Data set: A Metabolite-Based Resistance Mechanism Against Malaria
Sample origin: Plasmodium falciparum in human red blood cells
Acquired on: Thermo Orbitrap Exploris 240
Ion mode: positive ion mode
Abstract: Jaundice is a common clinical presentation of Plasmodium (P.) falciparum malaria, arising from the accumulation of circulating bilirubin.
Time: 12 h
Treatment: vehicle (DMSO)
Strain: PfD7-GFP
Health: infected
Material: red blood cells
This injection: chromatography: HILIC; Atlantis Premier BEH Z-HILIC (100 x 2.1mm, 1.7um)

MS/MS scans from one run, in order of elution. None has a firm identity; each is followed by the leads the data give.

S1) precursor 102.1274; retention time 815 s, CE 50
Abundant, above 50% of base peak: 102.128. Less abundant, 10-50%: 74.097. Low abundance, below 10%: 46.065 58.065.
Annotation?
[M+H]+ of C6H15N, probably Triethylamine, CCN(CC)CC. Likely class: Organonitrogen compounds.
Chance of each structure for C6H15N [M+H]+: Triethylamine, CCN(CC)CC, p=0.71; not listed, p=0.29
Annotated peaks: m/z 46.065 C2H8N+ loss of C4H8; m/z 58.065 C3H8N+ loss of C3H8; m/z 74.097 C4H12N+ loss of C2H4; m/z 102.128 C6H16N+ precursor

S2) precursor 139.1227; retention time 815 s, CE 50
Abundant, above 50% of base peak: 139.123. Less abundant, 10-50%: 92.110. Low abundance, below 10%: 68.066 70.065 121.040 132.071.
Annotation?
Best ion formula, uncertain: C8H15N2+.

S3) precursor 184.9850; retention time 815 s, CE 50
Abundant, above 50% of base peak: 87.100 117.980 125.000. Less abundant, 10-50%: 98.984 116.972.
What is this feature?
Reads as inorganic or metal-containing ion. A better scan would help confirm this. The spectrum may be mixed.

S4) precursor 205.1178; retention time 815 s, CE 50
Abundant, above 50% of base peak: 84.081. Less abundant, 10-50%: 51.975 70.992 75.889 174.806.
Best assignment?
Best ion formula, uncertain: C8H17N2O4+. Some main peaks are unassigned, so the spectrum may be mixed.

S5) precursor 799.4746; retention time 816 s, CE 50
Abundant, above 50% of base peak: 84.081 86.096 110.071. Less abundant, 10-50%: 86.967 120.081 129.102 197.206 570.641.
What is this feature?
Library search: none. No confident formula. By mass alone: 129.102 C6H13N2O+, 120.081 C8H10N+, 110.071 C5H8N3+, 86.096 C5H12N+, 84.081 C5H10N+. Commonly read as 120.081 (phenylalanine immonium), 110.071 (histidine immonium), 86.096 (leucine or isoleucine immonium), though other structures fit. The spectrum may be mixed.

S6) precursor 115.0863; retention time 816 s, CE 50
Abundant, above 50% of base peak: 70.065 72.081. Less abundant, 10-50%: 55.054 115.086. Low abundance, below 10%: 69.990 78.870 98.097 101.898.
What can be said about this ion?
Likely formula C5H10N2O ([M+H]+, ion C5H11N2O+). The spectrum may be mixed.
Annotated peaks: m/z 55.054 C4H7+ loss of CH4N2O; m/z 70.065 C4H8N+ loss of CH3NO; m/z 72.081 C4H10N+ loss of HNCO; m/z 115.086 C5H11N2O+ precursor

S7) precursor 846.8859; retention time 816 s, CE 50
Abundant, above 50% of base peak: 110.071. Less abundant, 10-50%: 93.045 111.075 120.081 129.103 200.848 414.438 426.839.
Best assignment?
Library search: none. No confident formula. By mass alone: 120.081 C8H10N+, 110.071 C5H8N3+, 93.045 C5H5N2+. Commonly read as 120.081 (phenylalanine immonium), 110.071 (histidine immonium), though other structures fit. The spectrum may be mixed.

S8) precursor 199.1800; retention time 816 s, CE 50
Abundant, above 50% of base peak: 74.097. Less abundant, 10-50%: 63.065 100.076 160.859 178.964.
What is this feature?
Likely formula C11H22N2O ([M+H]+, ion C11H23N2O+).
Chance of each structure for C11H22N2O [M+H]+: 3-cyclohexyl-1,1-diethylurea, CCN(CC)C(=O)NC1CCCCC1, p=0.37; not listed, p=0.63
Annotated peaks: m/z 74.097 C4H12N+ loss of C7H11NO; m/z 100.076 C5H10NO+ loss of C6H13N

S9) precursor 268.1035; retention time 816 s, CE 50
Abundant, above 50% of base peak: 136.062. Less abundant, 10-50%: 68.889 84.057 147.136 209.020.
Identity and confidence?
Best ion formula, uncertain: C10H14N5O4+.
Chance of each structure for C10H13N5O4 [M+H]+: 2-(hydroxymethyl)-5-(2-imino-1H-purin-9-yl)oxolane-3,4-diol, N=c1nc2c(c[nH]1)ncn2C1OC(CO)C(O)C1O, p=0.15; Adenosine, Nc1ncnc2c1ncn2C1OC(CO)C(O)C1O, p=0.05; 2-(6-aminopurin-9-yl)oxane-3,4,5-triol, Nc1ncnc2c1ncn2C1OCC(O)C(O)C1O, p=0.03; not listed, p=0.77
Annotated peaks: m/z 136.062 C5H6N5+ loss of C5H8O4

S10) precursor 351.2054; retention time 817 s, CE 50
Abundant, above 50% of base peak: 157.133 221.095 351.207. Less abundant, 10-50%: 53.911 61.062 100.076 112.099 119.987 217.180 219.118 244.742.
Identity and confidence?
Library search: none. Ranked ion formulas (unconfirmed): C22H27N2O2+ 0.41. By mass alone: 157.133 C8H17N2O+.

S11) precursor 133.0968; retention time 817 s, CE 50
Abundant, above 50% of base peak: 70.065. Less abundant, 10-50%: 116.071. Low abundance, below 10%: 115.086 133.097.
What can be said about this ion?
[M+H]+ of C5H12N2O2, probably Ornithine, NCCCC(N)C(=O)O. Likely class: Carboxylic acids and derivatives.
Chance of each structure for C5H12N2O2 [M+H]+: Ornithine, NCCCC(N)C(=O)O, p=0.83; not listed, p=0.17
Annotated peaks: m/z 70.065 C4H8N+ loss of CH5NO2; m/z 115.086 C5H11N2O+ loss of H2O; m/z 116.071 C5H10NO2+ loss of NH3; m/z 133.097 C5H13N2O2+ precursor

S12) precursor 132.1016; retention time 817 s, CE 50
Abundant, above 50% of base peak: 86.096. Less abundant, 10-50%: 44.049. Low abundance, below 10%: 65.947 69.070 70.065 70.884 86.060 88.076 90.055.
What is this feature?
Likely Leucine, CC(C)CC(N)C(=O)O or a close isomer (C6H13NO2, [M+H]+). Likely class: Carboxylic acids and derivatives.
Chance of each structure for C6H13NO2 [M+H]+: Leucine, CC(C)CC(N)C(=O)O, p=0.81; not listed, p=0.19
Annotated peaks: m/z 44.049 C2H6N+ loss of C4H8O2; m/z 69.070 C5H9+ loss of CH5NO2; m/z 70.065 C4H8N+ loss of C2H6O2; m/z 86.096 C5H12N+ loss of CH2O2; m/z 88.076 C4H10NO+ loss of C2H4O; m/z 90.055 C3H8NO2+ loss of C3H6

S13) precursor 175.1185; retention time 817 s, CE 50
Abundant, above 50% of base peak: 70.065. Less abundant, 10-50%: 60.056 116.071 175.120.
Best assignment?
[M+H]+ of C6H14N4O2, probably Arginine, NC(N)=NCCCC(N)C(=O)O. Likely class: Carboxylic acids and derivatives.
Chance of each structure for C6H14N4O2 [M+H]+: Arginine, NC(N)=NCCCC(N)C(=O)O, p=0.89; not listed, p=0.11
Annotated peaks: m/z 70.065 C4H8N+ loss of C2H7N3O2; m/z 116.071 C5H10NO2+ (piece *CCCC(N)C(=O)O); m/z 175.120 C6H15N4O2+ precursor

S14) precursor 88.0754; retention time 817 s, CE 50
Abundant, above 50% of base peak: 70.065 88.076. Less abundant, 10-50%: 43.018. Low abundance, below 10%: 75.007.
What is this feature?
Likely formula C4H9NO ([M+H]+, ion C4H10NO+).
Chance of each structure for C4H9NO [M+H]+: 3-aminobut-3-en-2-ol, C=C(N)C(C)O, p=0.09; 2-(1-Aziridinyl)ethanol, OCCN1CC1, p=0.05; not listed, p=0.86
Annotated peaks: m/z 43.018 C2H3O+ loss of C2H7N; m/z 70.065 C4H8N+ loss of H2O; m/z 88.076 C4H10NO+ precursor

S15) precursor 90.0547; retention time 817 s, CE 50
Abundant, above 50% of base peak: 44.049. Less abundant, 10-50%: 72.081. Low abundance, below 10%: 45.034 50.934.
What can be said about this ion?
Tentatively Alanine, CC(N)C(=O)O (C3H7NO2, [M+H]+). Likely class: Carboxylic acids and derivatives.
Chance of each structure for C3H7NO2 [M+H]+: Alanine, CC(N)C(=O)O, p=0.50; Sarcosine, CNCC(=O)O, p=0.13; not listed, p=0.37
Annotated peaks: m/z 44.049 C2H6N+ loss of CH2O2; m/z 45.034 C2H5O+ loss of CH3NO
